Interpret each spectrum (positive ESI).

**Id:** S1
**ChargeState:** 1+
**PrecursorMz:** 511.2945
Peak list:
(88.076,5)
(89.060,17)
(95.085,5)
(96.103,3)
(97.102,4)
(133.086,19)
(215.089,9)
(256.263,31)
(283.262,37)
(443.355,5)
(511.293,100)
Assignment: Composition C29H45NaO4P+; not identified further. Another ion of the same compound would help confirm this. RT 717 s.

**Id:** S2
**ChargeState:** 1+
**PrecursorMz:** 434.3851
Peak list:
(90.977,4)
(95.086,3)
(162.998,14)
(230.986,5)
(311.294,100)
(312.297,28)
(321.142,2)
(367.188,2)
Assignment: Composition C24H52NO5+; not identified further. Much of the strong signal is not assigned to this ion. RT 719 s.

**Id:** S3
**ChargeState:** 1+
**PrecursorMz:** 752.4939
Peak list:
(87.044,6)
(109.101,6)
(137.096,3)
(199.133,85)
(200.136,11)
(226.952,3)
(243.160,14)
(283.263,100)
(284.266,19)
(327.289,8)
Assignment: Small ions: 109.101 C8H13+, 87.044 C4H7O2+. RT 721 s.

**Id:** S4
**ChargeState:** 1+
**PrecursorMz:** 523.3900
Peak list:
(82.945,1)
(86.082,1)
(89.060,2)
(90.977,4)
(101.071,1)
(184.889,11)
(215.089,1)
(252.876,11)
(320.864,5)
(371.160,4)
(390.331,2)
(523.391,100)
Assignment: Small ions: 101.071 C4H9N2O+, 89.060 C4H9O2+. Commonly read as 89.060 (polyethylene glycol unit), though other structures fit. RT 726 s.

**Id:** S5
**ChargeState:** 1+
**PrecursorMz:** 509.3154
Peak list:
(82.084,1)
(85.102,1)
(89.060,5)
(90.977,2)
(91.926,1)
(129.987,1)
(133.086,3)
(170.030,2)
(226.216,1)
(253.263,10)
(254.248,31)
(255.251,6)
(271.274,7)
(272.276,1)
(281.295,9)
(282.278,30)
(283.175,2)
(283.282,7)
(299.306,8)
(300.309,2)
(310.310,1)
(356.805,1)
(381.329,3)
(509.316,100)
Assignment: Composition C30H47NaO3P+; not identified further. Another ion of the same compound would help confirm this. RT 729 s.

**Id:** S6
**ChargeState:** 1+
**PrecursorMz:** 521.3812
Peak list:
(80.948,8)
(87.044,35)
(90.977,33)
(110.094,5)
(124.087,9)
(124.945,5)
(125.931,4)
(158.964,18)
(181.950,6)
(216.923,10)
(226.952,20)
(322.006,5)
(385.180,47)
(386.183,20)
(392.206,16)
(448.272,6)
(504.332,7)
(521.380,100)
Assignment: Small ions: 124.087 C6H10N3+, 87.044 C4H7O2+. RT 729 s.

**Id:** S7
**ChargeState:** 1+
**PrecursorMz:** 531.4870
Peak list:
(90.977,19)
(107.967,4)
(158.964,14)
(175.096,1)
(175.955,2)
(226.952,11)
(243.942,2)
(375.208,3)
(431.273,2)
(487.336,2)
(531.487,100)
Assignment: Composition C32H64N2NaO2+; not identified further. Another ion of the same compound would help confirm this. RT 730 s.

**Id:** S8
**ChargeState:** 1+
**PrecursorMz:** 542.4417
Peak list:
(89.060,2)
(90.977,2)
(95.086,2)
(109.101,9) [C8H13+]
(135.003,16)
(199.133,100) [C11H19O3+]
(200.136,10)
(270.978,6)
(309.278,79) [C20H37O2+]
(310.281,20)
Assignment: Ion C31H60NO6+, likely [M+NH4]+ of C31H56O6; structure open. Likely class: Fatty Acyls. RT 730 s.

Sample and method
MS platform: Q Exactive
Method: positive mode
Run type: blank
Project: Marine DOM Hawaii K-Bay Survey
Keywords: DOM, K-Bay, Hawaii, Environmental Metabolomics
